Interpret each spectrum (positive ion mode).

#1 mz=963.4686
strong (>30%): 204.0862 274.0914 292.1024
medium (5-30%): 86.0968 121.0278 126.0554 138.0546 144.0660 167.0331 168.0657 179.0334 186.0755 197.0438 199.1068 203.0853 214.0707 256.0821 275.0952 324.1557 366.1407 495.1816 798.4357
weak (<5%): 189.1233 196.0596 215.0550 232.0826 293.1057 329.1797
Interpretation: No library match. Formula: undetermined. By mass alone: 168.0657 C8H10NO3+, 144.0660 C6H10NO3+, 126.0554 C6H8NO2+, 86.0968 C5H12N+. RT = 268 s

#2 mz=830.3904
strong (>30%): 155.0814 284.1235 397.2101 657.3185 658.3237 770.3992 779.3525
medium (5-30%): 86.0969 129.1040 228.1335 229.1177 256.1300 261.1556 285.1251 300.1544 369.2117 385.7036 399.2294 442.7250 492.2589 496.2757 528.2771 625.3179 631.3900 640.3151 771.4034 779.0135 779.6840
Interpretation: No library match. Formula: undetermined. By mass alone: 155.0814 C7H11N2O2+, 86.0969 C5H12N+. RT = 263 s

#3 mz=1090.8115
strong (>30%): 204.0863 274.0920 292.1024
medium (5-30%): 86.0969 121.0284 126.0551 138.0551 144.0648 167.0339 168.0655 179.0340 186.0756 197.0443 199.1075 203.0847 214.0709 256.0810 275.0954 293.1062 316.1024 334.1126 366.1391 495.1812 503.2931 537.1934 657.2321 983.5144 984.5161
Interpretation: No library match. Formula: undetermined. By mass alone: 168.0655 C8H10NO3+, 138.0551 C7H8NO2+, 126.0551 C6H8NO2+, 86.0969 C5H12N+. RT = 266 s

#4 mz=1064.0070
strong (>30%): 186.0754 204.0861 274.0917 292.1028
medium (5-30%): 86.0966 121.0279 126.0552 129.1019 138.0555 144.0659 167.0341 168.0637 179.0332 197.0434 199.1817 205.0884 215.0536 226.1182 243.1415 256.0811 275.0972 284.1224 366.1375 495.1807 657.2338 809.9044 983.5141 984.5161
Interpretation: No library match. Formula: undetermined. By mass alone: 144.0659 C6H10NO3+, 138.0555 C7H8NO2+, 126.0552 C6H8NO2+, 86.0966 C5H12N+. RT = 263 s

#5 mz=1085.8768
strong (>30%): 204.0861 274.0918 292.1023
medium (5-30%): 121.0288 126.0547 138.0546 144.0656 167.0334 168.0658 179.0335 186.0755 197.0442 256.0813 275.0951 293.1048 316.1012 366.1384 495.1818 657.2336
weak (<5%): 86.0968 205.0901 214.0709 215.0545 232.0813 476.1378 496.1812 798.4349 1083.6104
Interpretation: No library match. Formula: undetermined. By mass alone: 168.0658 C8H10NO3+, 144.0656 C6H10NO3+. RT = 262 s

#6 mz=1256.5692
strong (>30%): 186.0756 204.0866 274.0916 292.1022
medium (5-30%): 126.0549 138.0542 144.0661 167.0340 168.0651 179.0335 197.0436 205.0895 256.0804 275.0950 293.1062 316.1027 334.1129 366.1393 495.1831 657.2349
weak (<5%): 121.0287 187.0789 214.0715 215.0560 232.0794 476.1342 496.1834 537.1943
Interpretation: Tentative composition C60H90NO27+. RT = 263 s.
Assigned peaks: 121.0287 C7H5O2+; 126.0549 C6H8NO2+; 138.0542 C7H8NO2+; 144.0661 C6H10NO3+; 167.0340 C8H7O4+; 168.0651 C8H10NO3+; 179.0335 C9H7O4+; 186.0756 C8H12NO4+; 204.0866 C8H14NO5+; 214.0715 C9H12NO5+; 215.0560 C9H11O6+; 274.0916 C11H16NO7+; 292.1022 C11H18NO8+; 316.1027 C13H18NO8+; 334.1129 C13H20NO9+; 366.1393 C14H24NO10+; 495.1831 C34H25NO3+•

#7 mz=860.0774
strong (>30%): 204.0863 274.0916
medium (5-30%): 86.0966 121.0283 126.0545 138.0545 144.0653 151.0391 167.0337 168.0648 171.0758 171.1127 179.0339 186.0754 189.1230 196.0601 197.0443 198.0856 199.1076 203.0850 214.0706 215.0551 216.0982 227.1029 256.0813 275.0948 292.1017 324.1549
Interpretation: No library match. Formula: undetermined. By mass alone: 144.0653 C6H10NO3+, 86.0966 C5H12N+. RT = 272 s

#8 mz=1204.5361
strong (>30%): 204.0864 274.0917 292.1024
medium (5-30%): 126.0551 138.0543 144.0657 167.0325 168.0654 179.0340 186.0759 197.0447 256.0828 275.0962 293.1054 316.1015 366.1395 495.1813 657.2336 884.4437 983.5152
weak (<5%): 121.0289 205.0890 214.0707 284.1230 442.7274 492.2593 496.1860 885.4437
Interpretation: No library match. Formula: undetermined. By mass alone: 144.0657 C6H10NO3+, 126.0551 C6H8NO2+. RT = 270 s

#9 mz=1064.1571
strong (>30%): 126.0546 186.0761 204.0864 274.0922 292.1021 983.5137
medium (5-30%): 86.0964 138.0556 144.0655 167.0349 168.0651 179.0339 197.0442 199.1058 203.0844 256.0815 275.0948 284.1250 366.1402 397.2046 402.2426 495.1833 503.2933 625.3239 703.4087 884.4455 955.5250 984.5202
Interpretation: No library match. Formula: undetermined. By mass alone: 144.0655 C6H10NO3+, 138.0556 C7H8NO2+, 86.0964 C5H12N+. RT = 271 s

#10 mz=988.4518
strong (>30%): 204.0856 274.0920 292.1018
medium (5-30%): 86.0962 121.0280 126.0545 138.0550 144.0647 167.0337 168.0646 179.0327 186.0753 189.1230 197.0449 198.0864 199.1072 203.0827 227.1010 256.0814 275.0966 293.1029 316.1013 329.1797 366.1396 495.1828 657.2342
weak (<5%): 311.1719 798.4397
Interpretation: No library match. Formula: undetermined. By mass alone: 138.0550 C7H8NO2+, 86.0962 C5H12N+. RT = 265 s

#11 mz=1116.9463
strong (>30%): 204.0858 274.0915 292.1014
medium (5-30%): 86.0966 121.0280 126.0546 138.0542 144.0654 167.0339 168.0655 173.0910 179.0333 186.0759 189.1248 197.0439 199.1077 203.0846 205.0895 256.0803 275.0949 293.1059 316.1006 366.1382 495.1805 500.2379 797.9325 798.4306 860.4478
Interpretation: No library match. Formula: undetermined. By mass alone: 168.0655 C8H10NO3+, 144.0654 C6H10NO3+, 86.0966 C5H12N+. RT = 273 s

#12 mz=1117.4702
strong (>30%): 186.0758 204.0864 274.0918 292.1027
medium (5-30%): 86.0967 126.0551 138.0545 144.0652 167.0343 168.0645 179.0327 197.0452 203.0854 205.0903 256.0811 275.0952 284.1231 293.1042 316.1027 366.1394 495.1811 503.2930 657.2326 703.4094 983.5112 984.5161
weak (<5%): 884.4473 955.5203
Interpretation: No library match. Formula: undetermined. By mass alone: 144.0652 C6H10NO3+, 126.0551 C6H8NO2+, 86.0967 C5H12N+. RT = 262 s

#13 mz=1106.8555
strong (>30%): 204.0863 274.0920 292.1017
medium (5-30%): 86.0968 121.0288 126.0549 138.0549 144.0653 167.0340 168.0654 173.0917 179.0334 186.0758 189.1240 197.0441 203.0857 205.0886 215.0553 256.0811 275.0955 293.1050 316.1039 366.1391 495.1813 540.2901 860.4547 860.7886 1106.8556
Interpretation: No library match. Formula: undetermined. By mass alone: 144.0653 C6H10NO3+, 138.0549 C7H8NO2+, 126.0549 C6H8NO2+, 86.0968 C5H12N+. RT = 264 s

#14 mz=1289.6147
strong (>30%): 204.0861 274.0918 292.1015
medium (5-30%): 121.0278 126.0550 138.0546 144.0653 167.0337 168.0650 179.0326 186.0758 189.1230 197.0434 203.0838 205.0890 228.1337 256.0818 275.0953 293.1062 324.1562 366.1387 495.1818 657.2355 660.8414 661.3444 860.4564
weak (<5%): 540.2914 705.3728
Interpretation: Tentative composition C60H98NaO28+. This scan alone may not settle the call. RT = 274 s

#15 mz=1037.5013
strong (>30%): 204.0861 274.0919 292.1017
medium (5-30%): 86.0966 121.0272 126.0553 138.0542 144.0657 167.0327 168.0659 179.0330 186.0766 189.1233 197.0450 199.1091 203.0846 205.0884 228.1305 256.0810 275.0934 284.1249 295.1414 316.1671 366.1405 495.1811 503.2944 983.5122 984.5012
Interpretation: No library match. Formula: undetermined. By mass alone: 168.0659 C8H10NO3+, 144.0657 C6H10NO3+, 126.0553 C6H8NO2+, 86.0966 C5H12N+. RT = 273 s

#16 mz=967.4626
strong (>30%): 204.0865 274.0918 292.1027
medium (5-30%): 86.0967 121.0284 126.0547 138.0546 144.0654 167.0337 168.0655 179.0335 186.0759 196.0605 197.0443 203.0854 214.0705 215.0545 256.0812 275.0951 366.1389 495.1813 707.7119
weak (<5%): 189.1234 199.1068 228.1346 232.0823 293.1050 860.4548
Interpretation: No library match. Formula: undetermined. By mass alone: 168.0655 C8H10NO3+, 144.0654 C6H10NO3+, 86.0967 C5H12N+. RT = 272 s

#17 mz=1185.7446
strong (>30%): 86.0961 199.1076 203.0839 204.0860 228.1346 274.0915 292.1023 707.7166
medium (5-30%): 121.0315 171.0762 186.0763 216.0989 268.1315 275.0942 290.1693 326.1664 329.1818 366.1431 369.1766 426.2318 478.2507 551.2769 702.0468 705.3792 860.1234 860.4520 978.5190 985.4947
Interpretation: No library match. Formula: undetermined. By mass alone: 171.0762 C7H11N2O3+, 86.0961 C5H12N+. RT = 275 s

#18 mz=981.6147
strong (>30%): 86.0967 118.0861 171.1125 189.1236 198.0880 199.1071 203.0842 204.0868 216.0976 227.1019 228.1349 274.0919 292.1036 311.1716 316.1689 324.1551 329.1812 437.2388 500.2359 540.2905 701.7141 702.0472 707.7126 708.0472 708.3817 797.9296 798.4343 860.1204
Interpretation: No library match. Formula: undetermined. By mass alone: 118.0861 C5H12NO2+, 86.0967 C5H12N+. RT = 275 s

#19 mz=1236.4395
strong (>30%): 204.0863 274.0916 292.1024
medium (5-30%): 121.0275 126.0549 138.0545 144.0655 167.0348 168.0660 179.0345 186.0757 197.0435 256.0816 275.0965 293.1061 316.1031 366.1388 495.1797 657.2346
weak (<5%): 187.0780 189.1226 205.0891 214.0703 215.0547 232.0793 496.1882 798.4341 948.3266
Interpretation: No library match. Formula: undetermined. By mass alone: 168.0660 C8H10NO3+, 144.0655 C6H10NO3+, 126.0549 C6H8NO2+. RT = 270 s

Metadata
Source given for the study: food metagenome
Acquired on: maXis
Material: food and beverage
Method: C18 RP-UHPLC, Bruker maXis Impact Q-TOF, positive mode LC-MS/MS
Extract: ethanol
Title: Global Foodomics dataset 3500
